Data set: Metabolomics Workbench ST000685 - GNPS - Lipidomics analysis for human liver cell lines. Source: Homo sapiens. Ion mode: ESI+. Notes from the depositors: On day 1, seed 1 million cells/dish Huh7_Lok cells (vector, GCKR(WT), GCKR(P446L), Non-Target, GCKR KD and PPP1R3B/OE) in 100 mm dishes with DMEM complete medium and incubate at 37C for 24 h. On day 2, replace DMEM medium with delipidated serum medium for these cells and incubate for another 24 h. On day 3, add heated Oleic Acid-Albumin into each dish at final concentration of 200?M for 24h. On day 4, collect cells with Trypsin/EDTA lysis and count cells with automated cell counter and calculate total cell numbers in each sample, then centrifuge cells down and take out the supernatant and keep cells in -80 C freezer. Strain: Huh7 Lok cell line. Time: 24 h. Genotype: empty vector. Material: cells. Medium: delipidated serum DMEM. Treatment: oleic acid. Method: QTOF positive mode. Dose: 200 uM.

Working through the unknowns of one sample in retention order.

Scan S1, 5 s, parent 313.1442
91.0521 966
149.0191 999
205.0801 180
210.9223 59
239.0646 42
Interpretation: Ion formula probably C19H21O4+. Much of the strong signal is not assigned to this ion.

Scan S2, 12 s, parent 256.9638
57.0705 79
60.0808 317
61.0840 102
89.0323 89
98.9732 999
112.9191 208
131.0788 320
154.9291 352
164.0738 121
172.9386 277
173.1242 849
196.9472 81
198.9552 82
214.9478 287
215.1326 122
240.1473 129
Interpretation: Likely inorganic or metal-containing ion. This scan alone may not settle the call.

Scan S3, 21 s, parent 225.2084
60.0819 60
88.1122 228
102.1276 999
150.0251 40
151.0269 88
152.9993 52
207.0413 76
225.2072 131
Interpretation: Fragments with one fitting formula: 102.1276 C6H16N+, 88.1122 C5H14N+. Formula candidates: C12H25N4+ (38% of fragment height). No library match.

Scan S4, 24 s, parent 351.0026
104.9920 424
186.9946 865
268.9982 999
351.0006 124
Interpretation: Likely salt cluster ion: C8H12O8Na5+.

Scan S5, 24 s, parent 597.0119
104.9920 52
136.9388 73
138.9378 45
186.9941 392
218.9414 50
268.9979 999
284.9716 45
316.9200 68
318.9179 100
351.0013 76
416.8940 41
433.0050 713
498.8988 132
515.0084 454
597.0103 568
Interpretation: Likely salt cluster ion: C14H21O14Na8+.

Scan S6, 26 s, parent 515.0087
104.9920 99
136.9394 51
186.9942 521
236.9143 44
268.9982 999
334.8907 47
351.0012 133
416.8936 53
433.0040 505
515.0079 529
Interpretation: Likely salt cluster ion: C12H18O12Na7+.

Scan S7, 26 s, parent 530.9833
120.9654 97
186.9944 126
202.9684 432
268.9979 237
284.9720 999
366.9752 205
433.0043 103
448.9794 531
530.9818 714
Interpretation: Likely inorganic or metal-containing ion.

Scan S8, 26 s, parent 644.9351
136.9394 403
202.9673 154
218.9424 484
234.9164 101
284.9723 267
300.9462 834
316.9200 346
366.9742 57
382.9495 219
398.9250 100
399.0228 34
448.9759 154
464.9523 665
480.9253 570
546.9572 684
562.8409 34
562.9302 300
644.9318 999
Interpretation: Likely inorganic or metal-containing ion.

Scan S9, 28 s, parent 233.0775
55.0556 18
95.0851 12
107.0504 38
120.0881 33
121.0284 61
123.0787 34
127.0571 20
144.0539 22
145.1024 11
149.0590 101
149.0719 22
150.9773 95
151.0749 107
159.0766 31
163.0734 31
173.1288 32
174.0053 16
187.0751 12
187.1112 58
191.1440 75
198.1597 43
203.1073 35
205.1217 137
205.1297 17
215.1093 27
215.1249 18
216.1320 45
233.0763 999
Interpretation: Ion formula probably C11H14NaO4+. The call may need more than this one scan.

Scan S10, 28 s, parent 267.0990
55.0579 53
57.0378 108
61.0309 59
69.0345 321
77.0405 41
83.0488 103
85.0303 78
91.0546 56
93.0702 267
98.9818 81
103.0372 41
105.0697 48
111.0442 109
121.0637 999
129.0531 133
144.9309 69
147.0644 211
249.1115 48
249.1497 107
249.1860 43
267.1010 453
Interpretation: Fragments with one fitting formula: 93.0702 C7H9+, 91.0546 C7H7+, 69.0345 C4H5O+. Formula candidates: C10H20O6P+ (54% of fragment height); C12H15N2O5+ (54% of fragment height). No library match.

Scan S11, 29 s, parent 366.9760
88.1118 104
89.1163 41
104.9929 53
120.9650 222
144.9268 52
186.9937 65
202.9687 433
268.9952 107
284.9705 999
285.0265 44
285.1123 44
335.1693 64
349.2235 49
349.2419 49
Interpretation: Likely inorganic or metal-containing ion.

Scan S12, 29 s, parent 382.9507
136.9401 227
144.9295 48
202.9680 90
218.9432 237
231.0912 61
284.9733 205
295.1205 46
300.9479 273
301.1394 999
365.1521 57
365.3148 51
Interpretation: Likely inorganic or metal-containing ion.

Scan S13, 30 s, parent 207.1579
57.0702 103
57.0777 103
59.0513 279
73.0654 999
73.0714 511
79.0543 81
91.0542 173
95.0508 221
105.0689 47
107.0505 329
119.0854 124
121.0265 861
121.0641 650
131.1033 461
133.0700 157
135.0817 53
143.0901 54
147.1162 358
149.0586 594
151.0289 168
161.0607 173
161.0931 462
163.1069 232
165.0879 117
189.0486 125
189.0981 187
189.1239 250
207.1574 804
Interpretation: Ion formula probably C10H23O4+. The call may need more than this one scan. Much of the strong signal is not assigned to this ion.

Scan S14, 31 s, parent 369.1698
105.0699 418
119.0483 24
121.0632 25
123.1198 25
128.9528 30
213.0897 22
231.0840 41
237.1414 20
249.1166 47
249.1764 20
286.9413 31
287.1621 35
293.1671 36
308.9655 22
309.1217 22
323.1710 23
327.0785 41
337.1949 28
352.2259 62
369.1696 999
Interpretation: Ion formula probably C22H25O5+.
Assigned peaks: 105.0699: C8H9+; 119.0483: C8H7O+; 213.0897: C14H13O2+; 287.1621: C18H23O3+; 369.1696: C22H25O5+ (precursor)
Candidates for C22H24O5 [M+H]+, with the chance of each: Cc1ccc(COC2COC3C(OC(=O)c4ccc(C)cc4)COC23)cc1, p=0.20; CCC1OC2c3cccc(C(=O)O)c3COC2C1OCc1ccccc1C, p=0.05; CCOC(=O)C(=Cc1cccc(OCc2cccc(C)c2)c1)C(=O)OCC, p=0.03; none of these, p=0.72

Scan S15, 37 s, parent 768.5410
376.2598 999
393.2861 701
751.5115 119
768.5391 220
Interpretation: [2M+NH4]+ of C21H33N3O3; best candidate, uncertain: CC(C)(C)C(=O)Nc1cc(NC(=O)C(C)(C)C)cc(NC(=O)C(C)(C)C)c1. Likely class: Benzene and substituted derivatives. Another ion of the same compound would help confirm this.
Assigned peaks: 376.2598: C21H34N3O3+; 393.2861: C21H37N4O3+; 751.5115: C42H67N6O6+; 768.5391: C42H70N7O6+ (precursor)

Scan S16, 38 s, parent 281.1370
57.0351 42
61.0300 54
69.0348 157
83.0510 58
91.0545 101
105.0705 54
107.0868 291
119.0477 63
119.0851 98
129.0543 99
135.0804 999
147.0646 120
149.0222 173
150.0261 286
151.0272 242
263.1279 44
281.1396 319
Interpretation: Likely formula C15H20O5 ([M+H]+, ion C15H21O5+).
Assigned peaks: 91.0545: C7H7+; 105.0705: C8H9+; 119.0851: C9H11+; 129.0543: C6H9O3+; 135.0804: C9H11O+; 147.0646: C6H11O4+; 149.0222: C8H5O3+; 263.1279: C15H19O4+; 281.1396: C15H21O5+ (precursor)

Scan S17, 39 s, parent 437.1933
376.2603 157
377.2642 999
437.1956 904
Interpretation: Ion formula probably C24H30NaO6+. Much of the strong signal is not assigned to this ion.

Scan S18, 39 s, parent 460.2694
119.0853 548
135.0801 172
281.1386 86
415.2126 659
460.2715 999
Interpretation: Ion formula probably C26H38NO6+.
Assigned peaks: 119.0853: C9H11+; 135.0801: C9H11O+; 281.1386: C15H21O5+; 415.2126: C24H31O6+; 460.2715: C26H38NO6+ (precursor)

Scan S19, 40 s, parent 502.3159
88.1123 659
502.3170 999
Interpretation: Fragments with one fitting formula: 88.1123 C5H14N+. Formula candidates: C29H44NO6+ (91% of fragment height). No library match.
